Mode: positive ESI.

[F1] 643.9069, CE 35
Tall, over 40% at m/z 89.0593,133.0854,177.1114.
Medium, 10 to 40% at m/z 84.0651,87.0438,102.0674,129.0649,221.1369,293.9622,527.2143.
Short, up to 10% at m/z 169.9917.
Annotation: Unknown. The spectrum may be mixed. Retention time: 4.9 min.

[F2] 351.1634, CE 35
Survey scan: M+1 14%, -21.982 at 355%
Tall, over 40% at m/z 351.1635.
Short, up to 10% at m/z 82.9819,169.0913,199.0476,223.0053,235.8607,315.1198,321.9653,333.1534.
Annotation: Ion formula C14H24N4NaO5+; adduct and structure open. This ion alone may not settle the call. Retention time: 4.9 min.

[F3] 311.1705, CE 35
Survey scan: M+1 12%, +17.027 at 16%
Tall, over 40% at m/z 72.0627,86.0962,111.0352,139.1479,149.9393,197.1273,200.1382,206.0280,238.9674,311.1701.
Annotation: Ion formula C14H23N4O4+; adduct and structure open. A better scan would help confirm this. Retention time: 4.9 min.

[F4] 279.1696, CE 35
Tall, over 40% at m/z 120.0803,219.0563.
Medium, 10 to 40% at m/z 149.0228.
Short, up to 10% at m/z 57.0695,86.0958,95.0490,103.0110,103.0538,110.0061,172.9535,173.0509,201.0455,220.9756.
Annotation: Tentative composition C15H23N2O3+. The spectrum may be mixed. Retention time: 4.9 min.
Annotated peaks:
  103.0538 C8H7+
  120.0803 C8H10N+
  149.0228 C8H5O3+

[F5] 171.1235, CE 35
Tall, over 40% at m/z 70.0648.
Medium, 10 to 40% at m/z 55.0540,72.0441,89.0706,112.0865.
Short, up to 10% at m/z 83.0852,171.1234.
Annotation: Likely formula C7H14N4O ([M+H]+, ion C7H15N4O+). The spectrum may be mixed. Retention time: 4.9 min.
Annotated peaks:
  55.0540 C4H7+
  70.0648 C4H8N+
  72.0441 C3H6NO+
  89.0706 C3H9N2O+
  112.0865 C5H10N3+
  171.1234 C7H15N4O+ (precursor)
Chance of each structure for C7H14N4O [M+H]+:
  CC(=O)NC1CCCN1C(=N)N (in silico) (14%)
  CC(=O)NCCC1CN=C(N)N1 (6%)
  CNC(=O)C1CCCN1C(=N)N (in silico) (3%)
  N=C(N)N1CCCC1CC(N)=O (in silico) (3%)
  not listed (74%)

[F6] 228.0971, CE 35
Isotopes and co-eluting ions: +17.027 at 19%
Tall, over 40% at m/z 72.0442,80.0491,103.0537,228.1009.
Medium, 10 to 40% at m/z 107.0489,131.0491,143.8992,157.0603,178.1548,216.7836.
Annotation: Tentative composition C9H14N3O4+. Retention time: 4.9 min.
Annotated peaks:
  72.0442 C3H6NO+
  80.0491 C5H6N+
  103.0537 C8H7+
  107.0489 C7H7O+
  157.0603 C6H9N2O3+

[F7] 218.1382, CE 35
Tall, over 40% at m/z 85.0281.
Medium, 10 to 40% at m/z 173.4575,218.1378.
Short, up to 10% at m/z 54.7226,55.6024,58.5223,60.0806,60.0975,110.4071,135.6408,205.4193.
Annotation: Ion formula C10H20NO4+; adduct and structure open. Retention time: 4.9 min.
Annotated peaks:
  60.0806 C3H10N+
  85.0281 C4H5O2+
  218.1378 C10H20NO4+ (precursor)

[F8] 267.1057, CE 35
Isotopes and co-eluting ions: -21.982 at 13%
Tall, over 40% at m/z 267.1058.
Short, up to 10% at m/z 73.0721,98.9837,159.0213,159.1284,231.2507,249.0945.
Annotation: Ion formula C9H16N4NaO4+; adduct and structure open. This ion alone may not settle the call. Retention time: 4.9 min.

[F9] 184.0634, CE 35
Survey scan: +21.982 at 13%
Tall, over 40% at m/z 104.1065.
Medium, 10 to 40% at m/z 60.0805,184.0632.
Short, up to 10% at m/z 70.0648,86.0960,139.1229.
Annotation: Likely choline sulfate, C[N+](C)(C)CCOS(=O)(=O)[O-] (C5H13NO4S, [M+H]+). Likely class: Organic sulfuric acids and derivatives. Retention time: 5.0 min.
Annotated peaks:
  60.0805 C3H10N+ protonated trimethylamine
  70.0648 C4H8N+
  86.0960 C5H12N+
  104.1065 C5H14NO+ choline
  184.0632 C5H14NO4S+ (precursor)
Chance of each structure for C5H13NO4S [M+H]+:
  choline sulfate, C[N+](C)(C)CCOS(=O)(=O)[O-] (82%)
  not listed (18%)

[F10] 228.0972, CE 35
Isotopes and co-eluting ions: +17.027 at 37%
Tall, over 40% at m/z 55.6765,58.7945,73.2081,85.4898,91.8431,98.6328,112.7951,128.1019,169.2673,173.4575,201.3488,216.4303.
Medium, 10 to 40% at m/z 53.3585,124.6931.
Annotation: Tentative composition C9H14N3O4+. A better scan would help confirm this. Much of the strong signal is not assigned to this ion. Retention time: 5.0 min.

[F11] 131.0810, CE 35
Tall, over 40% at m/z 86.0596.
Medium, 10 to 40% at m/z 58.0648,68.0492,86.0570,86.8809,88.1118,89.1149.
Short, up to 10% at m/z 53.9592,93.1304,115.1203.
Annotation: Likely formula C5H10N2O2 ([M+H]+, ion C5H11N2O2+). Likely class: Carboxylic acids and derivatives. Retention time: 5.0 min.
Annotated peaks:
  58.0648 C3H8N+
  68.0492 C4H6N+
  86.0596 C4H8NO+
Chance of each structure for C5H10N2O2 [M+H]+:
  NC1CNC(C(=O)O)C1 (14%)
  3-Amino-proline, NC1CCNC1C(=O)O (5%)
  N-(4-hydroxypyrrolidin-2-yl)formamide, O=CNC1CC(O)CN1 (3%)
  not listed (78%)

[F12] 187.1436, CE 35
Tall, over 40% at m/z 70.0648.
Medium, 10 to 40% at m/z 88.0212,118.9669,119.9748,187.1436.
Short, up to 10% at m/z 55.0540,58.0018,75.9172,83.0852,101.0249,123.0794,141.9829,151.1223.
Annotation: Likely formula C9H18N2O2 ([M+H]+, ion C9H19N2O2+). The spectrum may be mixed. Retention time: 5.0 min.
Annotated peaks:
  55.0540 C4H7+
  70.0648 C4H8N+
  83.0852 C6H11+
  123.0794 C8H11O+
  151.1223 C9H15N2+
  187.1436 C9H19N2O2+ (precursor)

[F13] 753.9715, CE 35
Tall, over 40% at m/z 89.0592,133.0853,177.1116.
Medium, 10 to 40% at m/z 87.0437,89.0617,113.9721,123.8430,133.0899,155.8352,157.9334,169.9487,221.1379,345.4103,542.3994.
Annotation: Unknown. The spectrum may be mixed. Retention time: 5.0 min.

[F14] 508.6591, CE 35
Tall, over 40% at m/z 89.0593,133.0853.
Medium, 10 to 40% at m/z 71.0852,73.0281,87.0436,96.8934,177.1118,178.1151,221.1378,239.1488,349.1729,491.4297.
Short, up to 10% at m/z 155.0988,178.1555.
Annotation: No confident match or formula. The spectrum may be mixed. Retention time: 5.0 min.

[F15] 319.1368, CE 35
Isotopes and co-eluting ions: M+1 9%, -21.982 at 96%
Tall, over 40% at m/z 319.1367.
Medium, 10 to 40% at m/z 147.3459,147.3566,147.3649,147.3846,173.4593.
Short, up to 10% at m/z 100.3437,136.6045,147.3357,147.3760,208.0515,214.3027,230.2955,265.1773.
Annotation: Ion formula C13H20N4NaO4+; adduct and structure open. This ion alone may not settle the call. Retention time: 5.0 min.

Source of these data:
Sample origin: Homo sapiens
MS platform: Obitrap ID-X Tribrid
Sample: decomposition stage: Fresh; material: tibial bone; time: 2-10 days (fresh, pre-placement); method: HILIC, positive ESI, metabolomics; clinical group: deceased body donor
Data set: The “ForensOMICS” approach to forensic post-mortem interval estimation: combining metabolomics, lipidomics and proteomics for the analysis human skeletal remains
